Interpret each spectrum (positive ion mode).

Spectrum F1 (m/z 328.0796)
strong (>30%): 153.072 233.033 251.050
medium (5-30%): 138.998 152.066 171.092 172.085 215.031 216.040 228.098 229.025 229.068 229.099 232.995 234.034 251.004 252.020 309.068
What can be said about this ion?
Reads as calcium adduct ion (CaC13H20O7+). This scan alone may not settle the call. Confidence 0.72. Eluted at 440 s.

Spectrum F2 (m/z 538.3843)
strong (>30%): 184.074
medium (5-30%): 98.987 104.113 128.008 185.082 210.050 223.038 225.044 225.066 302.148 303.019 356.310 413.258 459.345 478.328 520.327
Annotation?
Ion C27H57NO7P+, likely [M+H]+ of C27H56NO7P; structure open. This scan alone may not settle the call. Confidence 0.76. Eluted at 403 s.

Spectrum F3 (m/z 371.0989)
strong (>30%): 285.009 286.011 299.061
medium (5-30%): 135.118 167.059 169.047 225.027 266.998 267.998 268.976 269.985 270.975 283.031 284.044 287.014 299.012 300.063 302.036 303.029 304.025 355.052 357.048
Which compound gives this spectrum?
Likely siloxane background ion. Confidence 0.95. Eluted at 457 s.

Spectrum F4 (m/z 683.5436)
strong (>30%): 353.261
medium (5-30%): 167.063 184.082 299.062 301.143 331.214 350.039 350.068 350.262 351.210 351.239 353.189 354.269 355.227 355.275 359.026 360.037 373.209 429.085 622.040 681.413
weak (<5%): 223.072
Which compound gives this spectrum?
The ion is C38H76NaO8+. This scan alone may not settle the call. Some main peaks are unassigned, so the spectrum may be mixed. Eluted at 426 s.

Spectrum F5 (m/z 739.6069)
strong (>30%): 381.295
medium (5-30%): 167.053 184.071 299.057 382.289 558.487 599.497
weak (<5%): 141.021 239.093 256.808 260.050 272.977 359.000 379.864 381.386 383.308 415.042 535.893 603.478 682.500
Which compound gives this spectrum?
The ion is C42H84NaO8+. This scan alone may not settle the call. Eluted at 460 s.

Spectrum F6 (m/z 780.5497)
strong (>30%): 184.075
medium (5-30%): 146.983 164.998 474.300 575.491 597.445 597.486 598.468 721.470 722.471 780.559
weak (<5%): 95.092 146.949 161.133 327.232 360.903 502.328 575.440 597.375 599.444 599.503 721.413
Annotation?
Ion C44H79NO8P+, likely [M+H]+ of C44H78NO8P; structure open. Class: Glycerophospholipids. Confidence 0.84. Eluted at 452 s.

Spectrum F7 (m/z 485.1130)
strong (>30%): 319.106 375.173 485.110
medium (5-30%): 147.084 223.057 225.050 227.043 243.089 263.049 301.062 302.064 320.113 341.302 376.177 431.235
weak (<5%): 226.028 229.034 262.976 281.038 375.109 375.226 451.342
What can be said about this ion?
Tentative composition C23H21F3N2NaO3S+. This ion alone may not settle the call. Confidence 0.89. Eluted at 422 s.

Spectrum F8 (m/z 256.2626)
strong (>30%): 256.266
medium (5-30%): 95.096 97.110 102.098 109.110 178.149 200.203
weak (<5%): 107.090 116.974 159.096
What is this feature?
Precursor loses C4H8 to 200.203. Tentative composition C16H34NO+. This scan alone may not settle the call. Eluted at 422 s.

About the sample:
Source given for the study: animalia
Mass spectrometer: maXis
Preparation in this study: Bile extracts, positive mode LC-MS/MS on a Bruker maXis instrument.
Method: positive mode LC-MS/MS, maXis
Material: bile
Dataset: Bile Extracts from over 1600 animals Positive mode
